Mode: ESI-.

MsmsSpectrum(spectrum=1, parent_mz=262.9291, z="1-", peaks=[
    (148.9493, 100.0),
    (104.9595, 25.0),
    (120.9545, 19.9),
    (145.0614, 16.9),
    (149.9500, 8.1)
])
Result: Likely inorganic or metal-containing ion. It comes off at 0.7 min. CE 35.

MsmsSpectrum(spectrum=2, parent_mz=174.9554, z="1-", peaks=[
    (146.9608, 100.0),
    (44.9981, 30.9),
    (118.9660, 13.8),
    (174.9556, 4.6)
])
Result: Likely inorganic or metal-containing ion. It comes off at 0.7 min. CE 35.

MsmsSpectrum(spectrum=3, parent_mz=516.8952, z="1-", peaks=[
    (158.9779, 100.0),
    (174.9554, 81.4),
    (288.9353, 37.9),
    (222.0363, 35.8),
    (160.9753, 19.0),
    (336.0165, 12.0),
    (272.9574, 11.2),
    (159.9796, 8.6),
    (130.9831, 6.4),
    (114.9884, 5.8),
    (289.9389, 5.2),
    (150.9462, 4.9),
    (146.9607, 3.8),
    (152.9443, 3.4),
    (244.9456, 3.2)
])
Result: Likely inorganic or metal-containing ion. It comes off at 0.7 min. CE 35.

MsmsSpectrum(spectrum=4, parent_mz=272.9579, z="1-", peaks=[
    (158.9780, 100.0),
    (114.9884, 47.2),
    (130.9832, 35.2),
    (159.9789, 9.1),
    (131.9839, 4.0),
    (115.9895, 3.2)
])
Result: Likely inorganic or metal-containing ion. It comes off at 0.7 min. CE 35.

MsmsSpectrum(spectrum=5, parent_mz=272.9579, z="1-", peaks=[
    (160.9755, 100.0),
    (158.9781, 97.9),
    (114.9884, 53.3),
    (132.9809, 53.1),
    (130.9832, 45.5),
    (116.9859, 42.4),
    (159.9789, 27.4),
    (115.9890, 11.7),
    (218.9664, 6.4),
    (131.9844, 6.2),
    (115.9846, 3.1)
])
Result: Likely inorganic or metal-containing ion. It comes off at 0.7 min. CE 35.

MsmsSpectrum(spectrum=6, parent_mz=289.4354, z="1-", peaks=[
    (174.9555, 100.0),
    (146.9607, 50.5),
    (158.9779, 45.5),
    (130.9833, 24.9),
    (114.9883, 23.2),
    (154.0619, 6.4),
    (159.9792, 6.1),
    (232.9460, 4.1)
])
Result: Likely inorganic or metal-containing ion. It comes off at 0.7 min. CE 35.

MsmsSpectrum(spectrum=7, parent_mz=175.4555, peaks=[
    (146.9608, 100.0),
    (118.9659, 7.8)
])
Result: Likely inorganic or metal-containing ion. It comes off at 0.7 min. CE 35.

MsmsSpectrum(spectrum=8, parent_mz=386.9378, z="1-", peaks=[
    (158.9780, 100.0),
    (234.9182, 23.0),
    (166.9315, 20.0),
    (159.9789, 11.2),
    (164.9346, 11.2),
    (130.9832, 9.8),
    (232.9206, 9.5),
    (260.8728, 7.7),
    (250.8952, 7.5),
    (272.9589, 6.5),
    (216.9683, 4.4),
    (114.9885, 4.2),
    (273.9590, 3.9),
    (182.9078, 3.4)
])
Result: Likely inorganic or metal-containing ion. It comes off at 0.7 min. CE 35.

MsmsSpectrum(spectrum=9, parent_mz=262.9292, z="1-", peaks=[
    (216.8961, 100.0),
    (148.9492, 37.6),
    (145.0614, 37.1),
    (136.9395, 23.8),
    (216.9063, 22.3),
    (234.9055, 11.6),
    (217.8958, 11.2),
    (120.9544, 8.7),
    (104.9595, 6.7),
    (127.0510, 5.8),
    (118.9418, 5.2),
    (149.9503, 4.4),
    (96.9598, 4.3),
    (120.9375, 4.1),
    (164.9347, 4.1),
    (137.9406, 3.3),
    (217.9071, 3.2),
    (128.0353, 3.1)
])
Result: Likely inorganic or metal-containing ion. It comes off at 0.7 min. CE 35.

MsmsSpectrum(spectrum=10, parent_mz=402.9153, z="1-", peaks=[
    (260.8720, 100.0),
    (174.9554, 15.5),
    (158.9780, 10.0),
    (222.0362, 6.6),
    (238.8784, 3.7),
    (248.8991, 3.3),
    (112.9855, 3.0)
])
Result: Likely inorganic or metal-containing ion. It comes off at 0.7 min. CE 35.

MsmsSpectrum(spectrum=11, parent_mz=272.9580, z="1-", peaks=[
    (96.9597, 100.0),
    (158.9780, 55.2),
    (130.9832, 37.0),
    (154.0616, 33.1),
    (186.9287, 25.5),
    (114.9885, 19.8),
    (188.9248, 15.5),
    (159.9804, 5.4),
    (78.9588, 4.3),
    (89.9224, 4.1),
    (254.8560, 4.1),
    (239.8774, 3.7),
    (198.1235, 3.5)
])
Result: Likely inorganic or metal-containing ion. It comes off at 0.7 min. CE 35.

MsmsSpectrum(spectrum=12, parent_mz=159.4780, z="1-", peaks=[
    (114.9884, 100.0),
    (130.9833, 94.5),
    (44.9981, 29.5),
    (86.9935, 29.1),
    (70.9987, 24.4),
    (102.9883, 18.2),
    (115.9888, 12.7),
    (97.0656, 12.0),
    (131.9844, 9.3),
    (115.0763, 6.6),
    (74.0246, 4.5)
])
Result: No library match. No formula scored well. It comes off at 0.7 min. CE 35.

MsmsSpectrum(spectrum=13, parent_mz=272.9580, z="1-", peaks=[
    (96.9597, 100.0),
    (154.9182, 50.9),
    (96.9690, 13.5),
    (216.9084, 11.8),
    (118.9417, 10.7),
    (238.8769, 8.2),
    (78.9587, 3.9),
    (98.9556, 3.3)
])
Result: Likely inorganic or metal-containing ion. It comes off at 0.7 min. CE 35.

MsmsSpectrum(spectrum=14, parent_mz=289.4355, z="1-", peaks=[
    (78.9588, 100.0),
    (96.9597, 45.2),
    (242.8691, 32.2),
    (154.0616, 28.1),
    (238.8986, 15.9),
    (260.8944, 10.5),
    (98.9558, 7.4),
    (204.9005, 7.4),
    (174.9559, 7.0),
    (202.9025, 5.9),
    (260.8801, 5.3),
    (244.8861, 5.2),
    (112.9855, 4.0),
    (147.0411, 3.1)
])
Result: Likely inorganic or metal-containing ion. This scan alone may not settle the call. It comes off at 0.7 min. CE 35.

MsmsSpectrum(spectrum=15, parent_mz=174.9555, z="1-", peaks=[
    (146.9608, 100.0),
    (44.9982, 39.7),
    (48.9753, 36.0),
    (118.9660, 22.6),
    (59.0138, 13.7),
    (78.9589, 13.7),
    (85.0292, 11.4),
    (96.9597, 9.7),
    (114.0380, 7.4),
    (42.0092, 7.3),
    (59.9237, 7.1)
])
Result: Likely inorganic or metal-containing ion. This scan alone may not settle the call. It comes off at 0.7 min. CE 35.

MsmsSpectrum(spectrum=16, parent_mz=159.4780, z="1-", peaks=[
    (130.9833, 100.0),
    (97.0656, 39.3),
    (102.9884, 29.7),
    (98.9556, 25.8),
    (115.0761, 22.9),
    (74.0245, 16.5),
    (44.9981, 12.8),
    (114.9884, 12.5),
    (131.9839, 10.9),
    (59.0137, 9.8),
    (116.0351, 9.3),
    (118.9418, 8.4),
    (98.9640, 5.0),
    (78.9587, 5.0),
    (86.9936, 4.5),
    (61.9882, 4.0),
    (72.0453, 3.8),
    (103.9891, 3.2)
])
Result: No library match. No formula scored well. It comes off at 0.7 min. CE 35.

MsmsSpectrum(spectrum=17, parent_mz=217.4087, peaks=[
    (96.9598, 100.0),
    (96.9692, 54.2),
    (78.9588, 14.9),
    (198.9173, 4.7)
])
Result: Likely inorganic or metal-containing ion. It comes off at 0.7 min. CE 35.

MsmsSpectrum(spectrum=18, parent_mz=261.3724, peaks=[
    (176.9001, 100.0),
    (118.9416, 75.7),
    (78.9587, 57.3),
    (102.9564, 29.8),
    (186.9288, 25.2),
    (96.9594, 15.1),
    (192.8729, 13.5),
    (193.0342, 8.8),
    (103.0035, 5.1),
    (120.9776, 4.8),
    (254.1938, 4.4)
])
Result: Likely inorganic or metal-containing ion. It comes off at 0.7 min. CE 35.

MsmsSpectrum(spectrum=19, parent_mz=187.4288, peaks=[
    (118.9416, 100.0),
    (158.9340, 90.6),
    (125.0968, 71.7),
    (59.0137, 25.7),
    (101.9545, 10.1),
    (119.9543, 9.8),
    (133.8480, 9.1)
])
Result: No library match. No formula scored well. It comes off at 0.7 min. CE 35.

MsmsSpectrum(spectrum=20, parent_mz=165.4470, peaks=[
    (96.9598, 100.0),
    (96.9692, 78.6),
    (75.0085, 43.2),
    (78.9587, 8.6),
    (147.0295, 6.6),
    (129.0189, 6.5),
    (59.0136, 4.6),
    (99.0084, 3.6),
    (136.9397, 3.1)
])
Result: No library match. No formula scored well. It comes off at 0.7 min. CE 35.

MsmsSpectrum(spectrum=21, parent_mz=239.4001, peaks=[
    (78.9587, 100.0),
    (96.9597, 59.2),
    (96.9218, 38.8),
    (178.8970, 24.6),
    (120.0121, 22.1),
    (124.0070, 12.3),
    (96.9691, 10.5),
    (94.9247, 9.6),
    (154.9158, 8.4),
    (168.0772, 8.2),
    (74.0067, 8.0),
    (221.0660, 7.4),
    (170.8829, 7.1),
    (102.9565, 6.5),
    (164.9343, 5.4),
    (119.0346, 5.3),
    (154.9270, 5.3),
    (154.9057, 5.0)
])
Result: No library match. No formula scored well. It comes off at 0.8 min. CE 35.

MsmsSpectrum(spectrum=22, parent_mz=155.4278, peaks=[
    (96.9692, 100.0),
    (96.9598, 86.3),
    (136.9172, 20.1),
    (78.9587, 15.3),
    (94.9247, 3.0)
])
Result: Likely inorganic or metal-containing ion. It comes off at 0.8 min. CE 35.

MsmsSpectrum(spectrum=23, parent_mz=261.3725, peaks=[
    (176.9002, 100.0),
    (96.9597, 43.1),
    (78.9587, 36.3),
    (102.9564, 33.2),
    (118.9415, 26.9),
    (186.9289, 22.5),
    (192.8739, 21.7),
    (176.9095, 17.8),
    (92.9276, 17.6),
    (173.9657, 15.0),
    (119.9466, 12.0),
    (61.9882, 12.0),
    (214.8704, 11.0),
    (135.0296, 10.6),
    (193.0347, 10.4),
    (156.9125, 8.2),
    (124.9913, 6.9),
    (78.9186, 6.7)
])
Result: Likely inorganic or metal-containing ion. This scan alone may not settle the call. It comes off at 0.8 min. CE 35.

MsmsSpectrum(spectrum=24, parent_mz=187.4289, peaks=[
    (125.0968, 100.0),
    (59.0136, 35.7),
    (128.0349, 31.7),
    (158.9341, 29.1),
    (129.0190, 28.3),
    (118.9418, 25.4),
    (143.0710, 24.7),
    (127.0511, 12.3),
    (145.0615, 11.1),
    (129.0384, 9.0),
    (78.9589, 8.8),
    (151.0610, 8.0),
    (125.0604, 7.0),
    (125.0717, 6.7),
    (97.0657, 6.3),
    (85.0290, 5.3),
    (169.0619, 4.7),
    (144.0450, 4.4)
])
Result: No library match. No formula scored well. It comes off at 0.8 min. CE 35.

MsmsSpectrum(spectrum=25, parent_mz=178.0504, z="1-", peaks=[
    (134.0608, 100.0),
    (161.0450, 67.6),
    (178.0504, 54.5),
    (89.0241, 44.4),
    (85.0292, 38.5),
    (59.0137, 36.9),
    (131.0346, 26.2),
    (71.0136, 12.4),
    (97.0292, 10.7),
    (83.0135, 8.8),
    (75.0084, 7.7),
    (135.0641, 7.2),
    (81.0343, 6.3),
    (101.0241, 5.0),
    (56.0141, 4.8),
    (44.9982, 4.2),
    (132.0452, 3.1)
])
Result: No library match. No formula scored well. Mass differences fit CO2 to 134.0608. By mass alone: 97.0292 C5H5O2-, 85.0292 C4H5O2-, 83.0135 C4H3O2-, 81.0343 C5H5O-, 71.0136 C3H3O2-, 59.0137 C2H3O2-. It comes off at 0.8 min. CE 35.

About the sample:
Mass spectrometer: Thermo Orbitrap Exploris 480
Preparation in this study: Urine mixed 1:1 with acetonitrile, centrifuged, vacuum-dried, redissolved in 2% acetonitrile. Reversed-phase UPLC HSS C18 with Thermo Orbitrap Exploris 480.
Run type: pooled QC
Sample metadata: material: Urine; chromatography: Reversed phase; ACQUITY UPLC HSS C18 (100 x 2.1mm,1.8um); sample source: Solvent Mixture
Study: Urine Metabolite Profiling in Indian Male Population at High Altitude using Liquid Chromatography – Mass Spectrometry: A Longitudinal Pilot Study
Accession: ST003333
